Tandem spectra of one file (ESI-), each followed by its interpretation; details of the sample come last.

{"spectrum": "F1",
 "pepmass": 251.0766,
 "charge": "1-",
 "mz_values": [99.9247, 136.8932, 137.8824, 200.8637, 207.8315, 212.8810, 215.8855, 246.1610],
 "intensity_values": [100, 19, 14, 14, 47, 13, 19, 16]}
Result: Reads as inorganic or metal-containing ion. The spectrum may be mixed. Retention time: 3.1 min. CE 40.

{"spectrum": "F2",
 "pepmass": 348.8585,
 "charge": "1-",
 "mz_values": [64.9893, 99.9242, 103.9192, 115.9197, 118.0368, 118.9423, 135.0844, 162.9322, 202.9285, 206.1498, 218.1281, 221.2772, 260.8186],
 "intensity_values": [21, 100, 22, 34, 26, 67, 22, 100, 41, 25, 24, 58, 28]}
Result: Reads as inorganic or metal-containing ion. Retention time: 3.1 min. CE 40.

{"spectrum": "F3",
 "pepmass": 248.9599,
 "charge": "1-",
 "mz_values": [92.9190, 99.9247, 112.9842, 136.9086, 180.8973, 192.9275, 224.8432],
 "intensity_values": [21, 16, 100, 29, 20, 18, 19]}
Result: Reads as inorganic or metal-containing ion. Retention time: 3.1 min. CE 40.

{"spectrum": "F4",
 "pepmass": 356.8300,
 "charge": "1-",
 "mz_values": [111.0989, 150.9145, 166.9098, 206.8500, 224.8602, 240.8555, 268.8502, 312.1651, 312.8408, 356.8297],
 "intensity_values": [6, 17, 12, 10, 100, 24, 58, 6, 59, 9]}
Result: Reads as inorganic or metal-containing ion. Retention time: 3.1 min. CE 40.

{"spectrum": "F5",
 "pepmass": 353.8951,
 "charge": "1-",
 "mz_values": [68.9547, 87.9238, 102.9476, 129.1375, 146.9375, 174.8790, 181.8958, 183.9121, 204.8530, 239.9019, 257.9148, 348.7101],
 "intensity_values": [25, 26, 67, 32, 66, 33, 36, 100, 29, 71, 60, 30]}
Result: Reads as inorganic or metal-containing ion. Retention time: 3.1 min. CE 40.

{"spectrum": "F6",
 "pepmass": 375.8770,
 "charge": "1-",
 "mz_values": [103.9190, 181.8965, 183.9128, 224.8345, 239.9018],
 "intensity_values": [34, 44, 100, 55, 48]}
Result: Reads as inorganic or metal-containing ion. The spectrum may be mixed. Retention time: 3.1 min. CE 40.

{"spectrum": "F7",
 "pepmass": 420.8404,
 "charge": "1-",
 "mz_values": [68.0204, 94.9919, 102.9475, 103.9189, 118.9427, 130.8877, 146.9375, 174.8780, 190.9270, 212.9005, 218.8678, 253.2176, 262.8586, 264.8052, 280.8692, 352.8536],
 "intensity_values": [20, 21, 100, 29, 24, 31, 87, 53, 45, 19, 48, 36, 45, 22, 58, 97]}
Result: Reads as inorganic or metal-containing ion. Retention time: 3.1 min. CE 40.

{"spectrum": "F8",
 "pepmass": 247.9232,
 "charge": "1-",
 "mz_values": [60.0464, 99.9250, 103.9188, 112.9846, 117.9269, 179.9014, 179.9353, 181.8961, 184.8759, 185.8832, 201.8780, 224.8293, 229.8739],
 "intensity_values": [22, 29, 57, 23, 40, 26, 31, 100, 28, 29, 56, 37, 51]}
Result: Reads as inorganic or metal-containing ion. The spectrum may be mixed. Retention time: 3.1 min. CE 40.

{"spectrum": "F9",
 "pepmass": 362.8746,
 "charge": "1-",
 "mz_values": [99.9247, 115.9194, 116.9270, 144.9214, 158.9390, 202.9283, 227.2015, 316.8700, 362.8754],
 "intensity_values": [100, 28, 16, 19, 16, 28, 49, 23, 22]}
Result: Reads as inorganic or metal-containing ion. Retention time: 3.1 min. CE 40.

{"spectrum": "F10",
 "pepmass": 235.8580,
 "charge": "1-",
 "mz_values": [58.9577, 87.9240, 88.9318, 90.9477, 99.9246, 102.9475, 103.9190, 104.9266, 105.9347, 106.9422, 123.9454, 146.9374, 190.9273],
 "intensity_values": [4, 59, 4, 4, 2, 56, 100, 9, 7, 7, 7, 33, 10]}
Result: Reads as inorganic or metal-containing ion. The spectrum may be mixed. Retention time: 3.1 min. CE 40.

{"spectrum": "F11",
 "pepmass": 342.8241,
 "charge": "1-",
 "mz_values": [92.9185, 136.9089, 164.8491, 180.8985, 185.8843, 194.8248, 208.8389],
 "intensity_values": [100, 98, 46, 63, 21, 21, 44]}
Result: Reads as inorganic or metal-containing ion. Retention time: 3.1 min. CE 40.

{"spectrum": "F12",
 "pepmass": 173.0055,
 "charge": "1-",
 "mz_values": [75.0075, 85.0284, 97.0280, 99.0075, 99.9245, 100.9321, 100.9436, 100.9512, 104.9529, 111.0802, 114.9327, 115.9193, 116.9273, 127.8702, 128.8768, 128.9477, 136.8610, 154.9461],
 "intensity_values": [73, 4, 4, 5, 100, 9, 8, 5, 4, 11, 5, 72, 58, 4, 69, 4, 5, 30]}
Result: Reads as inorganic or metal-containing ion. The spectrum may be mixed. Retention time: 3.1 min. CE 40.

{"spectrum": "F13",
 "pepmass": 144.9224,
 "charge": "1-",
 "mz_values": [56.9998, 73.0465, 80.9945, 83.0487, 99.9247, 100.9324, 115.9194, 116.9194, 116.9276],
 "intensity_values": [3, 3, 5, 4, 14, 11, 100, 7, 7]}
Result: Reads as inorganic or metal-containing ion. Retention time: 3.1 min. CE 40.

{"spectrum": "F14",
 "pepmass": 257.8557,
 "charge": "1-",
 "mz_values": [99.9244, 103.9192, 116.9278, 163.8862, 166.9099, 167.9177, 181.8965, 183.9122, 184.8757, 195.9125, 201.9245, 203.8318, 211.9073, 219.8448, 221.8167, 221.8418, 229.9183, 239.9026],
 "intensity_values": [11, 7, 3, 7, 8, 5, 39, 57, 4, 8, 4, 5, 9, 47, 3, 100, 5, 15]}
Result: Reads as inorganic or metal-containing ion. The spectrum may be mixed. Retention time: 3.1 min. CE 40.

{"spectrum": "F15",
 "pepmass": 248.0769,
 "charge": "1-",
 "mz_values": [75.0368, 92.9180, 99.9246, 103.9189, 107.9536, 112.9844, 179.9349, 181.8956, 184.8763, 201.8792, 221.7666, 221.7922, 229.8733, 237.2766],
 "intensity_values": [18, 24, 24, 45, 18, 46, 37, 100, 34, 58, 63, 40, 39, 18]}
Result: Reads as inorganic or metal-containing ion. The spectrum may be mixed. Retention time: 3.1 min. CE 40.

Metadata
Organism or sample type: Edwardsiella tarda
Acquired on: Agilent 6470A
Strain: ATCC 15947
Time: 5 h
Treatment: control (no arginine)
Medium: M9 minimal medium
Material: Bacterial cells
Run details: sample source: Wild-type
Title: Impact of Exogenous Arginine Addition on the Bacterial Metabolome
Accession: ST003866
